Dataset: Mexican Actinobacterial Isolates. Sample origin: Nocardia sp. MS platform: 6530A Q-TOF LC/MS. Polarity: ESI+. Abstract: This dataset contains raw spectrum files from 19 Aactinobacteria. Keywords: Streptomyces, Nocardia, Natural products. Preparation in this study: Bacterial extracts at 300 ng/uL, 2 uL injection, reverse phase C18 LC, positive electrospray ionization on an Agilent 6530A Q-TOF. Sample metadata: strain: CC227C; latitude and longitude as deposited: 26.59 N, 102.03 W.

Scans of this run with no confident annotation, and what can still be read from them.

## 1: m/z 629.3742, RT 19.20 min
215.129 , 999 "C11H19O4+"; 89.059 , 468 "C4H9O2+"; 125.094 , 370 "C8H13O+"; 87.039 , 205; 229.039 , 184; 79.052 , 158; 321.986 , 107; 325.166 , 101 "C17H25O6+"; 253.137 , 90; 335.195 , 90.
Best ion formula, uncertain: C29H57O14+. This scan alone may not settle the call.

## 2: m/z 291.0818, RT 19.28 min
231.058 , 999 "C12H11N2OS+"; 216.036 , 781; 244.045 , 264 "C13H10NO2S+"; 123.079 , 185 "C8H11O+"; 210.068 , 185; 57.033 , 140 "C3H5O+"; 187.030 , 105; 216.264 , 93; 202.037 , 80.
Likely formula C14H14N2O3S ([M+H]+, ion C14H15N2O3S+). This scan alone may not settle the call.

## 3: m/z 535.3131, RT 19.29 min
121.065 , 999 "C8H9O+"; 83.088 , 163; 247.134 , 109 "C15H19O3+"; 89.057 , 105; 504.032 , 104; 196.128 , 73; 286.168 , 70; 297.946 , 58.
Tentatively OCCOCCOCCOCCOCCOCCOCCOCCOCCOCCOc1ccccc1 (C26H46O11, [M+H]+). This scan alone may not settle the call.
Possible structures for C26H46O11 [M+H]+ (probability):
- OCCOCCOCCOCCOCCOCCOCCOCCOCCOCCOc1ccccc1, p=0.58
- not listed, p=0.42

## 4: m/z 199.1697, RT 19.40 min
109.101 , 999 "C8H13+"; 199.170 , 931 "precursor"; 135.116 , 474 "C10H15+"; 67.055 , 329 "C5H7+"; 57.068 , 262 "C4H9+"; 97.063 , 256 "C6H9O+"; 122.069 , 253; 95.083 , 244; 83.051 , 232; 101.057 , 220; 93.127 , 117; 69.066 , 112; 81.066 , 99; 163.148 , 84 "C12H19+"; 121.097 , 59; 93.074 , 52.
Likely formula C12H22O2 ([M+H]+, ion C12H23O2+).

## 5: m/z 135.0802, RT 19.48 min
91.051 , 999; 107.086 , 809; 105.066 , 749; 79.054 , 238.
Composition C9H11O+; not identified further. This scan alone may not settle the call.

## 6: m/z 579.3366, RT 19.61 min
121.065 , 999 "C8H9O+"; 230.787 , 228; 89.060 , 112 "C4H9O2+"; 519.445 , 110; 179.102 , 76; 271.274 , 64; 317.764 , 62; 230.826 , 61; 461.191 , 44.
Best ion formula, uncertain: C28H51O12+. This ion alone may not settle the call.

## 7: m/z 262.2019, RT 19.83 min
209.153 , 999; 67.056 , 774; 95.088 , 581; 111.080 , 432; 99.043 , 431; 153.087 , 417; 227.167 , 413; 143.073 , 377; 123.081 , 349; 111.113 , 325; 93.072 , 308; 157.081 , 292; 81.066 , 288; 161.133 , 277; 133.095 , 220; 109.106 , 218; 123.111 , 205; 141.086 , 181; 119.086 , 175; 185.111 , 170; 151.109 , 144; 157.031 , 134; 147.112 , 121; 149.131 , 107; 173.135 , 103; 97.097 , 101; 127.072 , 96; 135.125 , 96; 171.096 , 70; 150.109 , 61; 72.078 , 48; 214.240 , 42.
Best ion formula, uncertain: C13H28NO4+. Some main peaks are unassigned, so the spectrum may be mixed.

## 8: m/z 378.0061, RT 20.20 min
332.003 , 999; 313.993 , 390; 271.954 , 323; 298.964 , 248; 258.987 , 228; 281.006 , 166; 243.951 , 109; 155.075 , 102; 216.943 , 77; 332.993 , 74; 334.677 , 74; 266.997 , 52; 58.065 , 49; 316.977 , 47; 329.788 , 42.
Candidate ion formulas, none certain: C11H12N3O8S2+ 0.51. If right, neutral C11H11N3O8S2, [M+H]+. Assuming C11H12N3O8S2+: fragment formulas: 332.003 C10H10N3O6S2+, 271.954 C5H6NO8S2+, 266.997 C8H11O6S2+, 258.987 C9H7O7S+, 58.065 C3H8N+. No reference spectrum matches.

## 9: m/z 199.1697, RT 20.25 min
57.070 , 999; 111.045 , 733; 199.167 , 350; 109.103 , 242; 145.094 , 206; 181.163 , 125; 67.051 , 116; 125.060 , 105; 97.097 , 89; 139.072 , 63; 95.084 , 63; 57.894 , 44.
Best ion formula, uncertain: C12H23O2+. Some main peaks are unassigned, so the spectrum may be mixed.

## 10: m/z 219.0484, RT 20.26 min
77.038 , 999 "C6H5+ phenyl"; 141.000 , 408 "C6H5O2S+"; 219.046 , 157 "precursor"; 89.054 , 92; 127.112 , 90; 145.116 , 65; 57.072 , 49.
Likely Diphenylsulfone, O=S(=O)(c1ccccc1)c1ccccc1 (C12H10O2S, [M+H]+). Class: Benzene and substituted derivatives.
Possible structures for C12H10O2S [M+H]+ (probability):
- Diphenylsulfone, O=S(=O)(c1ccccc1)c1ccccc1, p=0.73
- not listed, p=0.27

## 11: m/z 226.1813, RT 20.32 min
97.101 , 999 "C7H13+"; 107.084 , 523 "C8H11+"; 114.093 , 320 "C6H12NO+"; 109.063 , 310 "C7H9O+"; 81.067 , 303; 110.092 , 300; 69.066 , 140; 208.162 , 139; 180.166 , 135; 100.073 , 124; 171.098 , 112; 57.071 , 111 "C4H9+"; 96.080 , 82 "C6H10N+".
Best ion formula, uncertain: C13H24NO2+.

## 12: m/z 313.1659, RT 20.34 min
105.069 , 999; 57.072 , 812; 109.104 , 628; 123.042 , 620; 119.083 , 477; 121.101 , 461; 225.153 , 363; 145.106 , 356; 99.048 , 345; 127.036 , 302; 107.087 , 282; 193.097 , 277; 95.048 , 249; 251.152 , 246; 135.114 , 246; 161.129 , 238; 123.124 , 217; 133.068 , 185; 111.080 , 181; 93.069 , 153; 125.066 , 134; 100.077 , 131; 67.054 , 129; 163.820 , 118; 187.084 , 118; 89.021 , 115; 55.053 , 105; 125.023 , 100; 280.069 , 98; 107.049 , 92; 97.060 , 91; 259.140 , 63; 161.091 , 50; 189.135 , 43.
Fragments with one fitting formula: 89.021 C3H5O3+, 55.053 C4H7+. No confident formula. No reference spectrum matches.

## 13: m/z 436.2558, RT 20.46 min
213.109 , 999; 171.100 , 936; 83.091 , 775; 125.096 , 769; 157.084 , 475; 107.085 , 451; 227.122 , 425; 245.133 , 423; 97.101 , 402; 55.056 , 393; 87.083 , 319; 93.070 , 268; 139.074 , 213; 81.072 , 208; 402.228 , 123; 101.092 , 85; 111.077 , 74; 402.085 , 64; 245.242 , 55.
Fragments with one fitting formula: 97.101 C7H13+, 55.056 C4H7+. No confident formula. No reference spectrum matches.

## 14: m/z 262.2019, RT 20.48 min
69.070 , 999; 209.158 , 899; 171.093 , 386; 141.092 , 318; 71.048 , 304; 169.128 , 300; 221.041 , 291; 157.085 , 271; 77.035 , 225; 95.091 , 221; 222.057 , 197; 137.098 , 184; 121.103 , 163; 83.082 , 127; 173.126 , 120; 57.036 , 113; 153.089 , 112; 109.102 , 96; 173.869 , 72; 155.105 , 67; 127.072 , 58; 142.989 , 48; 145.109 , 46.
Best ion formula, uncertain: C13H28NO4+. Some main peaks are unassigned, so the spectrum may be mixed.

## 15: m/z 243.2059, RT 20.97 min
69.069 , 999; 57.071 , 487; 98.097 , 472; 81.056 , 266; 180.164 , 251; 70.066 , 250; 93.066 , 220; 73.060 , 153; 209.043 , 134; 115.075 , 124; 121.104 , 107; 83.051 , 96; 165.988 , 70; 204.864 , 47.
Candidate ion formulas, none certain: C13H27N2O2+ 0.62. If right, neutral C13H26N2O2, [M+H]+. Assuming C13H27N2O2+: assigned ions: 115.075 C6H11O2+, 98.097 C6H12N+, 93.066 C2H9N2O2+, 83.051 C5H7O+, 70.066 C4H8N+, 69.069 C5H9+, 57.071 C4H9+. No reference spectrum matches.
